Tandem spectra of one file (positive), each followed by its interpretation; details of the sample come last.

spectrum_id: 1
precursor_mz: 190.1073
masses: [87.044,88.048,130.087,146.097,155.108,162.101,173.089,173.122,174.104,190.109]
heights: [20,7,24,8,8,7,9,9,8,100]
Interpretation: Ion formula probably C8H16NO4+. Retention time: 9.8 min.

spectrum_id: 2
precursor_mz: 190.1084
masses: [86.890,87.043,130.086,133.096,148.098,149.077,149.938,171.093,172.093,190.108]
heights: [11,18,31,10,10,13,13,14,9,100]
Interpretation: Ion formula probably C8H16NO4+. Retention time: 9.9 min.

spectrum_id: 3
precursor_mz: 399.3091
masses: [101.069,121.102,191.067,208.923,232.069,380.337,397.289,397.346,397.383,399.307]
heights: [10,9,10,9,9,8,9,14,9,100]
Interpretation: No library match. Formula: undetermined. Low-mass fragments fit 121.102 C9H13+. Retention time: 9.8 min.

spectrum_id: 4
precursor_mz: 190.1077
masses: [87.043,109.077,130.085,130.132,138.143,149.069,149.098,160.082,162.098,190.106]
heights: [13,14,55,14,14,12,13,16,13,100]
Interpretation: The ion is C8H16NO4+. A better scan would help confirm this. Some main peaks are unassigned, so the spectrum may be mixed. Retention time: 9.6 min.

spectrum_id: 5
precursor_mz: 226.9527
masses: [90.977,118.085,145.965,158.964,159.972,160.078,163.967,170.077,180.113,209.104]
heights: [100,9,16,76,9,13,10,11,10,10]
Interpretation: Likely salt cluster ion: C3HO4F3Na3+. A better scan would help confirm this. Confidence 0.95. Retention time: 9.9 min.

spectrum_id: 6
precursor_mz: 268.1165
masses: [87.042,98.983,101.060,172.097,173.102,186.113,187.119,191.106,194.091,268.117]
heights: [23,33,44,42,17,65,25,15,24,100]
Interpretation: C11H19NNaO5+; most likely C11H19NO5 as [M+Na]+. No structure assigned. A better scan would help confirm this. Confidence 0.72. Retention time: 8.9 min.
Peak assignments: m/z 268.117 C11H19NNaO5+ precursor; m/z 191.106 C10H16NaO2+; m/z 186.113 C9H16NO3+; m/z 172.097 C8H14NO3+; m/z 101.060 C5H9O2+
Chance of each structure for C11H19NO5 [M+Na]+: CCC(=O)OCCN(CCOC(C)=O)C(C)=O (in silico) (0.08); 2-[formyl(2-propanoyloxyethyl)amino]ethyl propanoate, CCC(=O)OCCN(C=O)CCOC(=O)CC (0.07); other (0.85)

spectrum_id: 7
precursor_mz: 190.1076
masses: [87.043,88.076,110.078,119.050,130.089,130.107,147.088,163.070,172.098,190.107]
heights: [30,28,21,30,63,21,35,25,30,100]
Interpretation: Ion formula probably C8H16NO4+. Retention time: 9.7 min.

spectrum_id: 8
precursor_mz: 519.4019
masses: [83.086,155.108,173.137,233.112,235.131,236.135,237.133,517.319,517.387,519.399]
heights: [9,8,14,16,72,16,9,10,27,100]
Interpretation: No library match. Formula: undetermined. Low-mass fragments fit 155.108 C9H15O2+, 83.086 C6H11+. Retention time: 9.1 min.

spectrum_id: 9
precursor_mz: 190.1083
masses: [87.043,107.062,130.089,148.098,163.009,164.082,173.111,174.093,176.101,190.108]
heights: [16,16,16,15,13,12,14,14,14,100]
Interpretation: Ion formula probably C8H16NO4+. A better scan would help confirm this. Retention time: 9.6 min.

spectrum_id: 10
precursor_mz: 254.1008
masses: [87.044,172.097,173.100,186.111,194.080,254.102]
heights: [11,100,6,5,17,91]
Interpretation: Tentatively 2-[acetyl(2-acetyloxyethyl)amino]ethyl acetate, CC(=O)OCCN(CCOC(C)=O)C(C)=O (C10H17NO5, [M+Na]+). Confidence 0.61. Retention time: 9.9 min.
Peak assignments: m/z 254.102 C10H17NNaO5+ precursor; m/z 172.097 C8H14NO3+; m/z 87.044 C4H7O2+
Chance of each structure for C10H17NO5 [M+Na]+: 2-[acetyl(2-acetyloxyethyl)amino]ethyl acetate, CC(=O)OCCN(CCOC(C)=O)C(C)=O (0.61); other (0.39)

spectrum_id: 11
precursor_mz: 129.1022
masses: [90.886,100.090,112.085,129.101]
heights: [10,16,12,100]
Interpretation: Ion formula probably C6H13N2O+. A better scan would help confirm this. Retention time: 9.9 min.

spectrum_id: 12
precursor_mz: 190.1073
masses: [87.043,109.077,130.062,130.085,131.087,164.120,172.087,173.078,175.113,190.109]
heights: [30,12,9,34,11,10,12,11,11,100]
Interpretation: Ion formula probably C8H16NO4+. Retention time: 9.8 min.

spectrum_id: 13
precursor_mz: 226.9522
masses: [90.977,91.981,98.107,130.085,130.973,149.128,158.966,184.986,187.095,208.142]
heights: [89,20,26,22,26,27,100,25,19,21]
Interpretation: Reads as inorganic or metal-containing ion. A better scan would help confirm this. Confidence 0.77. Retention time: 9.9 min.

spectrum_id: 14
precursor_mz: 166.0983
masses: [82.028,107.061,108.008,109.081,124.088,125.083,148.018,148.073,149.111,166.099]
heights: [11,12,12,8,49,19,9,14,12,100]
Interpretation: Ion formula probably C8H12N3O+. A better scan would help confirm this. Retention time: 9.8 min.

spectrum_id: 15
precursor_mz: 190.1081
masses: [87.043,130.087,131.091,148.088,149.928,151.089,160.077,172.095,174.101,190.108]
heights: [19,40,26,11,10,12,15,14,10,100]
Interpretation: Ion formula probably C8H16NO4+. Retention time: 9.9 min.

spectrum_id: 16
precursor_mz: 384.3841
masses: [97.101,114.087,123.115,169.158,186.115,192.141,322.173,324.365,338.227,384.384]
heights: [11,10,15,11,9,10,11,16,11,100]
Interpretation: Ion formula probably C24H50NO2+. Retention time: 9.1 min.

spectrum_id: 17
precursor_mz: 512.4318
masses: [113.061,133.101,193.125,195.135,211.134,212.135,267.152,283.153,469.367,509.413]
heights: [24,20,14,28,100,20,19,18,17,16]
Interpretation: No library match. Formula: undetermined. Low-mass fragments fit 133.101 C10H13+. Retention time: 9.0 min.

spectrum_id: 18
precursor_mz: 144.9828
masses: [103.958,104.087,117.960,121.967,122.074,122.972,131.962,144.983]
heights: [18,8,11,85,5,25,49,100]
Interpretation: Likely iron adduct ion: FeC3H7NO2+. A better scan would help confirm this. Confidence 0.92. Retention time: 9.2 min.

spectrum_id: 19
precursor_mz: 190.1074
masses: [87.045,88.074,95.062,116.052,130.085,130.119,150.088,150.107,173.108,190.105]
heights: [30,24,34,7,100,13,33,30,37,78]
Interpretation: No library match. Formula: undetermined. Losses from the precursor: C2H4O2 to 130.085. Low-mass fragments fit 87.045 C4H7O2+. Retention time: 9.7 min.

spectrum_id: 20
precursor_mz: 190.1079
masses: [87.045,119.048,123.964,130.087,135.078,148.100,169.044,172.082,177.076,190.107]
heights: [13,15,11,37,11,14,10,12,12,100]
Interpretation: Ion formula probably C8H16NO4+. Retention time: 9.6 min.

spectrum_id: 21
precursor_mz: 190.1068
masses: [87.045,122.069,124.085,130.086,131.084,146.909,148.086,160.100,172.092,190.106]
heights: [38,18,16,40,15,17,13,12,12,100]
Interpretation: Ion formula probably C8H16NO4+. Retention time: 9.5 min.

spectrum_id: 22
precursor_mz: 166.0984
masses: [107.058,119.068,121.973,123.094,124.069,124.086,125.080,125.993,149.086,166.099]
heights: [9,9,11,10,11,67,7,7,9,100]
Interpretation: Ion formula probably C8H12N3O+. A better scan would help confirm this. Retention time: 9.8 min.

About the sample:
Organism: Homo sapiens
Mass spectrometer: maXis (Bruker Daltonics maXis series)
Preparation in this study: Stool swab extraction in 96-well plates; C18 reversed-phase LC-MS/MS, positive mode, maXis QTOF.
Material: human stool
Project: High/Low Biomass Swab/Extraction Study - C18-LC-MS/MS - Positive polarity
Tags: HighBiomass, LowBiomass
Repository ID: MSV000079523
